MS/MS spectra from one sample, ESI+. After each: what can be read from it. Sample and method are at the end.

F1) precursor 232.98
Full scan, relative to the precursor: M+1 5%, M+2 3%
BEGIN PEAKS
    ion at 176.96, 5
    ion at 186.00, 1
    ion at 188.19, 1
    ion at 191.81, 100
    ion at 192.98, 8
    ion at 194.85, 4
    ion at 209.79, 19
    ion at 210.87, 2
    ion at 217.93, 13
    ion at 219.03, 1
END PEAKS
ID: Likely inorganic or metal-containing ion. Eluted at 13.4 min. Collision energy 35.

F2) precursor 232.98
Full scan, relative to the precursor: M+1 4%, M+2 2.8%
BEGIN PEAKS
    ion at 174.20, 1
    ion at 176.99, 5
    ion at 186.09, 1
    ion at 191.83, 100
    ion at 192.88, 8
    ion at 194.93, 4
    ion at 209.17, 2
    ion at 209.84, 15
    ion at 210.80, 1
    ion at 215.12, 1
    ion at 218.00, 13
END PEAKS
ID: Likely inorganic or metal-containing ion. This scan alone may not settle the call. Eluted at 13.4 min. Collision energy 35.

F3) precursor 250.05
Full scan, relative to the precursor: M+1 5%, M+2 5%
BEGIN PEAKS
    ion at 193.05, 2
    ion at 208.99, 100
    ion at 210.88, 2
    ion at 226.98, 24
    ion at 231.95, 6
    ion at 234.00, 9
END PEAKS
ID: Likely inorganic or metal-containing ion. This scan alone may not settle the call. Eluted at 13.4 min. Collision energy 35.

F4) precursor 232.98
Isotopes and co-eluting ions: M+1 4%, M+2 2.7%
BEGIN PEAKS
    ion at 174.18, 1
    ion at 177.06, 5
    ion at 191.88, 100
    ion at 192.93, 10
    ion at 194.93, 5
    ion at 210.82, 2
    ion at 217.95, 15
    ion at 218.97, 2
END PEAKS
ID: Likely inorganic or metal-containing ion. This scan alone may not settle the call. Eluted at 13.5 min. Collision energy 35.

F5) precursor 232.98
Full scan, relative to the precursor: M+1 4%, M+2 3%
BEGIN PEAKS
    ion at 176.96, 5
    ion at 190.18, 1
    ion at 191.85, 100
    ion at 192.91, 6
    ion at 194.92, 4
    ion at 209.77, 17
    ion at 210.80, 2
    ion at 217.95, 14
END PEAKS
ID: Likely inorganic or metal-containing ion. This scan alone may not settle the call. Eluted at 13.5 min. Collision energy 35.

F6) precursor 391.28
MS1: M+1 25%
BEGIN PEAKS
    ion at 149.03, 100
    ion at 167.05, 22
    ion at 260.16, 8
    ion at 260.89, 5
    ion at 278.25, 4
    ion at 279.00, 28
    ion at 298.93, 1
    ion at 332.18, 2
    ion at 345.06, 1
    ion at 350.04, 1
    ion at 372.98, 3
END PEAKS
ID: Tentative composition C24H39O4+. Eluted at 13.5 min. Collision energy 35.

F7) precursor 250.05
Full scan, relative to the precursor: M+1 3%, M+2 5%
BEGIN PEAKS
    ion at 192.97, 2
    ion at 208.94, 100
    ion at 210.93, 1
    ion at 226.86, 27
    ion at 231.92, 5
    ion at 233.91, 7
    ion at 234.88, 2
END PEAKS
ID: Likely inorganic or metal-containing ion. Eluted at 13.5 min. Collision energy 35.

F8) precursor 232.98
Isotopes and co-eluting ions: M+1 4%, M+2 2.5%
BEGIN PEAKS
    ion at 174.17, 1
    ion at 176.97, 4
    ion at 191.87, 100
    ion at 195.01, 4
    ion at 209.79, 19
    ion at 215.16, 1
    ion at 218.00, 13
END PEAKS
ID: Likely inorganic or metal-containing ion. Eluted at 13.6 min. Collision energy 35.

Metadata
Listed for the study as a whole: Physcomitrium patens, blank sample
Instrument: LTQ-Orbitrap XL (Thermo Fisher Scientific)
This injection: treatment: 18O treatment; strain: Gransden; organism: Physcomitrium patens; tissue: gametophore
Title: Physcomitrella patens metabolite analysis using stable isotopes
